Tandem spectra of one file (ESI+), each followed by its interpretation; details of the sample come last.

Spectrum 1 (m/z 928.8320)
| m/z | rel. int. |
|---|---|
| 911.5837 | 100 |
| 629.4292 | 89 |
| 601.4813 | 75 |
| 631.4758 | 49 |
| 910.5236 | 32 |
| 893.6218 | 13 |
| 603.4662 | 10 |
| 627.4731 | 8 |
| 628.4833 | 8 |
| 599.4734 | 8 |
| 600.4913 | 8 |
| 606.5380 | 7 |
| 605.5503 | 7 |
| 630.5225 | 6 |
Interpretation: Best ion formula, uncertain: C59H110NO6+. Some main peaks are unassigned, so the spectrum may be mixed. Retention 1571 s.

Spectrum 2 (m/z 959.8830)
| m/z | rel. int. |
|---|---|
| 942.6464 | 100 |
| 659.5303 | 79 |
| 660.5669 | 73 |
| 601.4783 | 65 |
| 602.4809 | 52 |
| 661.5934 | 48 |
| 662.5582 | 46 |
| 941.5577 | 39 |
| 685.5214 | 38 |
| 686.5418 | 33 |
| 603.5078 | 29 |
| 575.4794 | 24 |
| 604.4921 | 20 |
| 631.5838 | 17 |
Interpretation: Best ion formula, uncertain: C61H116NO6+. What was isolated is the M+1 isotope of that ion. Retention 1573 s.

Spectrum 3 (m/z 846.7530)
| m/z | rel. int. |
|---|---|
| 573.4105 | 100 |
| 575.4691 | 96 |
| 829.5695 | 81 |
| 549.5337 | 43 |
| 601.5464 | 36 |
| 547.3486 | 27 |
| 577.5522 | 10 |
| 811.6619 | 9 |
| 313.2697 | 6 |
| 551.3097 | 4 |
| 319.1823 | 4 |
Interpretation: Best ion formula, uncertain: C53H100NO6+. Some main peaks are unassigned, so the spectrum may be mixed. Retention 1575 s.

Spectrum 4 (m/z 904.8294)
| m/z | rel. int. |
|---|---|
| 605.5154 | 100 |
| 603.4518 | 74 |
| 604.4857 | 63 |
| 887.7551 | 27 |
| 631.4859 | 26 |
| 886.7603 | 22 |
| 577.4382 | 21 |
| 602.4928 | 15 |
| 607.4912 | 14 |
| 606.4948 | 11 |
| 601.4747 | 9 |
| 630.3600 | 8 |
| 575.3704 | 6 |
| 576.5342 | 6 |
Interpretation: Best ion formula, uncertain: C57H110NO6+. This scan alone may not settle the call. Some main peaks are unassigned, so the spectrum may be mixed. Retention 1577 s.

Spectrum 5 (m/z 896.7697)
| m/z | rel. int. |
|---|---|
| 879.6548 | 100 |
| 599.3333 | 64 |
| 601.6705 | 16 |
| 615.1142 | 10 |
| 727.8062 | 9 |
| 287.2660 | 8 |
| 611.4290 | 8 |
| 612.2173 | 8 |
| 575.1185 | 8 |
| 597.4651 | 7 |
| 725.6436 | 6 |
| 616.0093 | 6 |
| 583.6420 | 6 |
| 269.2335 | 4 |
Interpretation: Composition C57H102NO6+; not identified further. This scan alone may not settle the call. Some main peaks are unassigned, so the spectrum may be mixed. Retention 1578 s.

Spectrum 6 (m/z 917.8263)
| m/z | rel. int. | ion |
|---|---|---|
| 618.5233 | 100 |  |
| 900.7120 | 75 |  |
| 602.5354 | 68 | C35H72NO6+ |
| 617.5183 | 65 | C39H69O5+ |
| 620.5744 | 61 |  |
| 604.4485 | 49 |  |
| 601.4570 | 41 |  |
| 603.5316 | 33 |  |
| 619.6528 | 30 | C41H83N2O+ |
| 616.5138 | 25 |  |
| 899.6340 | 21 |  |
| 882.8066 | 14 |  |
| 644.5115 | 13 |  |
| 571.3361 | 10 |  |
Interpretation: Best ion formula, uncertain: C57H109N2O6+. Another ion of the same compound would help confirm this. Retention 1582 s.

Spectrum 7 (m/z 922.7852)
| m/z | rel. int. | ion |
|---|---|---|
| 905.6134 | 100 |  |
| 577.4664 | 72 | C39H61O3+ |
| 601.4416 | 65 | C37H61O6+ |
| 575.4642 | 35 | C36H63O5+ |
| 904.5495 | 33 |  |
| 623.4650 | 29 | C40H63O5+ |
| 576.4685 | 26 |  |
| 625.4847 | 18 | C40H65O5+ |
| 600.4641 | 17 | C37H62NO5+ |
| 648.4896 | 17 |  |
| 649.4327 | 16 |  |
| 622.5324 | 14 |  |
| 599.4210 | 11 |  |
| 887.5596 | 10 |  |
Interpretation: Best ion formula, uncertain: C59H104NO6+. Retention 1583 s.

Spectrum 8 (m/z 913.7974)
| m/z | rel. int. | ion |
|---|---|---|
| 896.7271 | 100 |  |
| 631.5052 | 62 | C38H67N2O5+ |
| 895.8165 | 49 |  |
| 601.6788 | 44 |  |
| 628.5601 | 41 | C41H74NO3+ |
| 630.6041 | 32 | C38H80NO5+ |
| 600.6668 | 30 |  |
| 616.6216 | 30 |  |
| 656.6479 | 29 |  |
| 575.4336 | 27 | C35H59O6+ |
| 603.3497 | 25 |  |
| 629.5067 | 21 |  |
| 894.6970 | 20 |  |
| 657.5538 | 19 | C41H73N2O4+ |
Interpretation: Best ion formula, uncertain: C57H105N2O6+. Another ion of the same compound would help confirm this. Retention 1589 s.

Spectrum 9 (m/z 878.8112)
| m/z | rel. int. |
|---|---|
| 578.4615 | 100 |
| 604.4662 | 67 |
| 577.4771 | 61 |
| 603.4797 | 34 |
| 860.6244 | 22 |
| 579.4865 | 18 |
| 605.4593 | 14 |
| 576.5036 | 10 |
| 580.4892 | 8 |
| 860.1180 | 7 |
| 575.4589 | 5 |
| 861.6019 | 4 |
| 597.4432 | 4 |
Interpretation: Best ion formula, uncertain: C55H108NO6+. This scan alone may not settle the call. Some main peaks are unassigned, so the spectrum may be mixed. Retention 1590 s.

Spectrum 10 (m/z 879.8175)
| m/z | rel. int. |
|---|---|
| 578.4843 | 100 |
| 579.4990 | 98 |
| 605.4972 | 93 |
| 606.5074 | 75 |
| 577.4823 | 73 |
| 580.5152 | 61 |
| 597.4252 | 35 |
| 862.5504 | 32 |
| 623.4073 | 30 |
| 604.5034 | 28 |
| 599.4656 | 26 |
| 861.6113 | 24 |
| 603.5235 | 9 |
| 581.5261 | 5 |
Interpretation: Best ion formula, uncertain: C55H108NO6+. What was isolated is the M+1 isotope of that ion. Retention 1592 s.

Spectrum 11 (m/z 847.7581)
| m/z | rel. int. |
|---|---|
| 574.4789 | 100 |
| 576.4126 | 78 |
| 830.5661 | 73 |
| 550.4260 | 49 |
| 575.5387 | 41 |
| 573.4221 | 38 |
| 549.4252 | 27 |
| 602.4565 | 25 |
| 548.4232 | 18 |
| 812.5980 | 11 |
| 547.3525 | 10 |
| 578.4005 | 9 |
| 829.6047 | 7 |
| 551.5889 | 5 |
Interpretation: Best ion formula, uncertain: C53H100NO6+. What was isolated is the M+1 isotope of that ion. Retention 1599 s.

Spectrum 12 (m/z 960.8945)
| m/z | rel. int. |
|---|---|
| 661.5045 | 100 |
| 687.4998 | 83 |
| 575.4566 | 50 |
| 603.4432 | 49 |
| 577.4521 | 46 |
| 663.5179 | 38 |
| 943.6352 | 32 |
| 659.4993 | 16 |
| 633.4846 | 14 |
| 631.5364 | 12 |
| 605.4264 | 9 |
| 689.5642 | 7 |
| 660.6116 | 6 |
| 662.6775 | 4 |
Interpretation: Best ion formula, uncertain: C61H118NO6+. Some main peaks are unassigned, so the spectrum may be mixed. Retention 1611 s.

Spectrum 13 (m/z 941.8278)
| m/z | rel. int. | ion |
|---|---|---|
| 601.6063 | 100 | C40H77N2O+ |
| 895.5551 | 86 |  |
| 575.4861 | 83 |  |
| 577.4984 | 78 | C35H65N2O4+ |
| 924.7385 | 46 |  |
| 659.5421 | 26 | C40H71N2O5+ |
| 685.6303 | 23 |  |
| 657.9916 | 15 |  |
| 630.5963 | 14 |  |
| 657.4549 | 11 |  |
| 756.5042 | 9 |  |
| 913.3124 | 9 |  |
| 636.4185 | 8 |  |
| 643.5970 | 8 |  |
Interpretation: Best ion formula, uncertain: C59H109N2O6+. Another ion of the same compound would help confirm this. Retention 1617 s.

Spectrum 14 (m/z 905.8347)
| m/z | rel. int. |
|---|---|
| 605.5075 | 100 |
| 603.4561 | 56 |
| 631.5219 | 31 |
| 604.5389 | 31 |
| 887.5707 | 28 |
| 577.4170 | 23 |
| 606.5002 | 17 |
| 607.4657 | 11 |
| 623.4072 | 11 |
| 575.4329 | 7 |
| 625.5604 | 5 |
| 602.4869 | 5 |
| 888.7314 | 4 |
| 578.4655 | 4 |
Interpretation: Best ion formula, uncertain: C57H110NO6+. What was isolated is the M+1 isotope of that ion. Retention 1622 s.

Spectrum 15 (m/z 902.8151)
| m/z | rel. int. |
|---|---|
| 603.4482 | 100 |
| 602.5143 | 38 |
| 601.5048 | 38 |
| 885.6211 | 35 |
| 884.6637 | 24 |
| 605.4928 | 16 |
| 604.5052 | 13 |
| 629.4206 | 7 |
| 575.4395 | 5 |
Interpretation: Best ion formula, uncertain: C57H108NO6+. Some main peaks are unassigned, so the spectrum may be mixed. Retention 1625 s.

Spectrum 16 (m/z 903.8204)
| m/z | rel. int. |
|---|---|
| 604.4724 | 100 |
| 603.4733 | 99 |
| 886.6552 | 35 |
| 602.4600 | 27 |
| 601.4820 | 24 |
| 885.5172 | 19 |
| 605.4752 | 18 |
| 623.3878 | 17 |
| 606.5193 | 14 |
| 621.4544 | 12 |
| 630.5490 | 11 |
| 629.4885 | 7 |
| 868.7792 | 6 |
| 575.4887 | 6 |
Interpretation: Best ion formula, uncertain: C57H108NO6+. What was isolated is the M+1 isotope of that ion. Retention 1625 s.

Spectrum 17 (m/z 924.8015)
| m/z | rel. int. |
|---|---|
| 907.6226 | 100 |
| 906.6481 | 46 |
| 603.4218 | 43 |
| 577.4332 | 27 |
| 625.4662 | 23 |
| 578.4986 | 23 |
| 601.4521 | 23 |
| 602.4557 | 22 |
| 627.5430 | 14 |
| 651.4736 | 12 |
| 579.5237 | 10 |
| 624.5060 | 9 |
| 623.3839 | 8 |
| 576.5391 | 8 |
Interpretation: Best ion formula, uncertain: C59H106NO6+. Some main peaks are unassigned, so the spectrum may be mixed. Retention 1626 s.

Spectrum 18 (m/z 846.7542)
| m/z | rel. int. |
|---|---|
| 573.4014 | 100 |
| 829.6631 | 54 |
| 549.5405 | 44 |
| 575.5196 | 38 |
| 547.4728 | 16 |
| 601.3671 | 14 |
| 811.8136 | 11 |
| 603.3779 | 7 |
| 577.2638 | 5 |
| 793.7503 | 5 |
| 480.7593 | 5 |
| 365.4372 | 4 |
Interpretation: Best ion formula, uncertain: C53H100NO6+. Some main peaks are unassigned, so the spectrum may be mixed. Retention 1635 s.

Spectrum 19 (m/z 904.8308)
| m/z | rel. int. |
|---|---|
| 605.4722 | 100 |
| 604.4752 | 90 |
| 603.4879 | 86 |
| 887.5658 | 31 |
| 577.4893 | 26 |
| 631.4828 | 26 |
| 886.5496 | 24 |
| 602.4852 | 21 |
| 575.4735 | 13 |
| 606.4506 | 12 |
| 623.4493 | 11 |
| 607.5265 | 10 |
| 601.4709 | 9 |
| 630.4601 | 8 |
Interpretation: Best ion formula, uncertain: C57H110NO6+. Some main peaks are unassigned, so the spectrum may be mixed. Retention 1640 s.

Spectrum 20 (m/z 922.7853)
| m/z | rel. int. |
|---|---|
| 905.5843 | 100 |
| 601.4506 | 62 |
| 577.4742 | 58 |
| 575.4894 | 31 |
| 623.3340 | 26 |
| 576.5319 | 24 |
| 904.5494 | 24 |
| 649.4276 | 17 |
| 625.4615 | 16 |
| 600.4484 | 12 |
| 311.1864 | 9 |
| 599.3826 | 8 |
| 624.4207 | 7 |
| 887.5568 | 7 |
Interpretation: Best ion formula, uncertain: C59H104NO6+. Some main peaks are unassigned, so the spectrum may be mixed. Retention 1646 s.

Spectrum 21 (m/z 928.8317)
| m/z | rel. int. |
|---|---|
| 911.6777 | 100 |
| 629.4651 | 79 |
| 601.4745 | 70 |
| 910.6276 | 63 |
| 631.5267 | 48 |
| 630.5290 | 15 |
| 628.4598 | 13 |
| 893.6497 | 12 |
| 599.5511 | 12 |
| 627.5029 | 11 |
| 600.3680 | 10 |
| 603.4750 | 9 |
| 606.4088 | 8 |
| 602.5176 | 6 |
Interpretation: Best ion formula, uncertain: C59H110NO6+. Some main peaks are unassigned, so the spectrum may be mixed. Retention 1653 s.

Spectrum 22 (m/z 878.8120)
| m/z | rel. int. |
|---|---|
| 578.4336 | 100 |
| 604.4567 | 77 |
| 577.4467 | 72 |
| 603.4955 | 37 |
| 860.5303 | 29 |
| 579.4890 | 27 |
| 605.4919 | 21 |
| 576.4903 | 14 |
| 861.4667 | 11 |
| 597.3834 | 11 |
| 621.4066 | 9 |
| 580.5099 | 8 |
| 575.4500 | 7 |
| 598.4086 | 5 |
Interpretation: Best ion formula, uncertain: C55H108NO6+. This scan alone may not settle the call. Some main peaks are unassigned, so the spectrum may be mixed. Retention 1656 s.

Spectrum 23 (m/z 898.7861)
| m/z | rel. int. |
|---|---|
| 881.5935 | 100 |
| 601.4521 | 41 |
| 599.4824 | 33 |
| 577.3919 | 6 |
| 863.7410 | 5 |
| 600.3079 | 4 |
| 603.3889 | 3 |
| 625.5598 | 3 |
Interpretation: Best ion formula, uncertain: C55H105NNaO6+. Another ion of the same compound would help confirm this. Some main peaks are unassigned, so the spectrum may be mixed. Retention 1664 s.

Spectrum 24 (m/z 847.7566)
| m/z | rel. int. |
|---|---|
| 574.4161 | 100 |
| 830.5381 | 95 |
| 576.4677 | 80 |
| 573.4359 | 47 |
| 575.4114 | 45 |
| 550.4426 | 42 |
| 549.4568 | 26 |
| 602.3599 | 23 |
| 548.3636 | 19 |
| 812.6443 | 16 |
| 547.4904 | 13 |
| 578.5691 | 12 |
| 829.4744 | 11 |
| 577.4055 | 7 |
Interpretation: Best ion formula, uncertain: C53H100NO6+. What was isolated is the M+1 isotope of that ion. Retention 1675 s.

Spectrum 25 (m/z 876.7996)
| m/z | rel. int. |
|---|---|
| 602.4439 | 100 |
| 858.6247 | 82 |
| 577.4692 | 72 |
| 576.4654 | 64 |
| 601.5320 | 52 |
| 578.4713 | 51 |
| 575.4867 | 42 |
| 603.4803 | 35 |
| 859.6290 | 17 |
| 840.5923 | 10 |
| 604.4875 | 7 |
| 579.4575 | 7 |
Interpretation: Best ion formula, uncertain: C55H106NO6+. This scan alone may not settle the call. Some main peaks are unassigned, so the spectrum may be mixed. Retention 1676 s.

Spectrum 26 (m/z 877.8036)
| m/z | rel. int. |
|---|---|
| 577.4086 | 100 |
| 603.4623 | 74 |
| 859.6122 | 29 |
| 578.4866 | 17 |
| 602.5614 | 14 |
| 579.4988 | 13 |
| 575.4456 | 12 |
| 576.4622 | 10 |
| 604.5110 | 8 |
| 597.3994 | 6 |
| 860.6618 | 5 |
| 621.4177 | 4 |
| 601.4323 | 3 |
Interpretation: Best ion formula, uncertain: C55H106NO6+. What was isolated is the M+1 isotope of that ion. Retention 1677 s.

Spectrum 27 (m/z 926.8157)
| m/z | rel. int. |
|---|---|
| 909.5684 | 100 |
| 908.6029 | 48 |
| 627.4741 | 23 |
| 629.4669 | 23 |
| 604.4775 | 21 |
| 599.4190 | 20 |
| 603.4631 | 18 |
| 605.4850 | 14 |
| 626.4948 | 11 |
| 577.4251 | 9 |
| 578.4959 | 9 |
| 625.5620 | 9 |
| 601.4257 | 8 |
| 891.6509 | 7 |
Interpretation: Best ion formula, uncertain: C59H108NO6+. Some main peaks are unassigned, so the spectrum may be mixed. Retention 1687 s.

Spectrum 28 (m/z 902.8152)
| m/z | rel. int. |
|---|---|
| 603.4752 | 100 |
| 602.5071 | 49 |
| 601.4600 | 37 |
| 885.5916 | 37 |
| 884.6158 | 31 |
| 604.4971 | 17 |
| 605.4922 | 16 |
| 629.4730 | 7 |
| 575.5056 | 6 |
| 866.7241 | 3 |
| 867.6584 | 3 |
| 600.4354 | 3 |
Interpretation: Best ion formula, uncertain: C57H108NO6+. Some main peaks are unassigned, so the spectrum may be mixed. Retention 1690 s.

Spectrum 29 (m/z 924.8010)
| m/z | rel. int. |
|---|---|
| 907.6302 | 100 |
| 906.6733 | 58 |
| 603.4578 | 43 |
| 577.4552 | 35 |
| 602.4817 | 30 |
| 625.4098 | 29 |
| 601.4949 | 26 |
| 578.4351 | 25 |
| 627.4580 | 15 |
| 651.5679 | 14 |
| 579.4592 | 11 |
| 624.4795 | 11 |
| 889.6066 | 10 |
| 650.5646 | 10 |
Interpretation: Best ion formula, uncertain: C59H106NO6+. Some main peaks are unassigned, so the spectrum may be mixed. Retention 1691 s.

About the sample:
Sample origin: Mus musculus
Instrument: LTQ-FT Thermo Scientific
Treatment: fasted, normal chow diet
Material: hepatocyte lipid droplets
Genotype: wild type
Method: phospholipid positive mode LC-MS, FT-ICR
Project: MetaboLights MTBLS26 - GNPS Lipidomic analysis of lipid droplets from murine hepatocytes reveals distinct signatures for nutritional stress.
